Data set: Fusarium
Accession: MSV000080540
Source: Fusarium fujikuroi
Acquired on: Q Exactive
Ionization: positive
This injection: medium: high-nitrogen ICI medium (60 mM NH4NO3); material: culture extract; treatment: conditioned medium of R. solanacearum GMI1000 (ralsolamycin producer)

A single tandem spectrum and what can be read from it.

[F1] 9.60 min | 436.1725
436.1732 100 (C23H27NNaO6+ (precursor)) | 416.3063 5 | 393.1679 5 (C22H26NaO5+ (loss of HNCO)) | 209.1174 8 (C12H17O3+) | 161.1076 5 | 151.0393 4 (C8H7O3+) | 143.0707 10 | 115.0758 10 (C6H11O2+) | 105.0706 5 (C8H9+) | 101.0605 5 (C5H9O2+)
Call: Ion formula probably C23H27NNaO6+. This scan alone may not settle the call.
